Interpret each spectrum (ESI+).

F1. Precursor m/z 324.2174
149.024 100 C8H5O3+
66.060 78
209.082 29 C11H13O4+
97.008 29
57.071 20 C4H9+
101.060 20 C5H9O2+
59.050 20 C3H7O+
89.060 19
87.045 18 C4H7O2+
66.058 16
115.076 14 C6H11O2+
101.097 10 C6H13O+
145.123 9 C8H17O2+
191.070 8
79.917 8
231.167 7
232.099 6
Interpretation: Best ion formula, uncertain: C18H30NO4+. Likely class: Benzene and substituted derivatives. Estimated probability 0.84. RT = 10.1 min CE 27.5.
Chance of each structure for C18H26O4 [M+NH4]+: 4-O-heptyl 1-O-propyl benzene-1,4-dicarboxylate, CCCCCCCOC(=O)c1ccc(C(=O)OCCC)cc1 0.07; CCCOC(=O)c1ccccc1C(=O)OC(C(C)C)C(C)C 0.04; not listed 0.89

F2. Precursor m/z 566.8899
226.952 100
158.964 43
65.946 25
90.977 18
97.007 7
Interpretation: Likely inorganic or metal-containing ion. Estimated probability 0.80. RT = 10.1 min CE 27.5.

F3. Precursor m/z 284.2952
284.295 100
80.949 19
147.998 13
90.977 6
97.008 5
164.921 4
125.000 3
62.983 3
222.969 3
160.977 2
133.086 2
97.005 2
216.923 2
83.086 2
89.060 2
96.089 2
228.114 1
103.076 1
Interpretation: Best ion formula, uncertain: C18H38NO+. This spectrum alone may not be enough to confirm it. The spectrum may be mixed. RT = 10.1 min CE 27.5.

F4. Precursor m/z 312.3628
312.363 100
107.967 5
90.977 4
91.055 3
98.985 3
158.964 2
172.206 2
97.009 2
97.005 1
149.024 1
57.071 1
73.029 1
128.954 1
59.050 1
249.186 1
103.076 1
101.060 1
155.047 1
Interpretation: Best ion formula, uncertain: C21H46N+. This spectrum alone may not be enough to confirm it. RT = 10.1 min CE 27.5.

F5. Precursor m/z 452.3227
89.060 100 C4H9O2+
163.133 86 C8H19O3+ (piece *OCCOCCOCCCC)
155.071 60 C8H11O3+
145.123 55 C8H17O2+ (piece *CCOCCOCCCC)
133.086 43 C6H13O3+
239.150 30 C10H23O6+
217.108 25 C10H17O5+
317.196 24
107.071 17 C4H11O3+
157.086 16 C8H13O3+
149.117 16 C7H17O3+
173.081 14 C8H13O4+
255.160 12
111.045 10 C6H7O2+
261.134 9
57.071 8 C4H9+ (piece *CCCC)
101.097 7 C6H13O+ (piece *CCOCCCC)
97.008 7
Interpretation: Likely Bis[2-(2-butoxyethoxy)ethyl] hexandioate, CCCCOCCOCCOC(=O)CCCCC(=O)OCCOCCOCCCC (C22H42O8, [M+NH4]+). Estimated probability 0.72. RT = 10.1 min CE 27.5.
Chance of each structure for C22H42O8 [M+NH4]+: Bis[2-(2-butoxyethoxy)ethyl] hexandioate, CCCCOCCOCCOC(=O)CCCCC(=O)OCCOCCOCCCC 0.72; not listed 0.28

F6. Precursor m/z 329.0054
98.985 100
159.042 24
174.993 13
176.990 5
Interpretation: Best ion formula, uncertain: C9H19Cl3O4P+. What was isolated is the M+2 isotope of that ion. RT = 10.1 min CE 27.5.

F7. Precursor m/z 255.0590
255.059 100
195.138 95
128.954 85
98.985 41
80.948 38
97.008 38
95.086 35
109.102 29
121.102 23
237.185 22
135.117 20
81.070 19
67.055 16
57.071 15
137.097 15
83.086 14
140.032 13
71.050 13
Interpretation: By mass alone: 71.050 C4H7O+. The spectrum may be mixed. RT = 10.2 min CE 27.5.

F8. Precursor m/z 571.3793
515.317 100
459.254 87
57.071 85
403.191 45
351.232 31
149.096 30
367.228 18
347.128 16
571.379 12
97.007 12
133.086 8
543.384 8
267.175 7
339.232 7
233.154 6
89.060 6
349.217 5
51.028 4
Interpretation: Formula candidates: C38H51O4+, score 0.73. The first would be C38H50O4 as [M+H]+. Under C38H51O4+: assigned ions: 543.384 C37H51O3+, 515.317 C34H43O4+, 459.254 C30H35O4+, 403.191 C26H27O4+, 367.228 C24H31O3+, 351.232 C24H31O2+, 349.217 C24H29O2+, 347.128 C22H19O4+, 339.232 C23H31O2+, 267.175 C19H23O+, 233.154 C15H21O2+, 149.096 C10H13O+, 57.071 C4H9+. Losses from the precursor: C4H8 to 515.317. RT = 10.2 min CE 27.5.

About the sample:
Sample origin: Homo sapiens
Acquired on: Thermo Q Exactive Orbitrap
Treatment: adipogenic differentiation cocktail
Method: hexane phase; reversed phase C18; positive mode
Strain: TERT-hWA
Extract: hexane phase
Time: day 12
Material: Adipocyte spheroids
Dataset: Time-resolved lipidomics analysis of TERT-hWA adipocytes upon differentiation
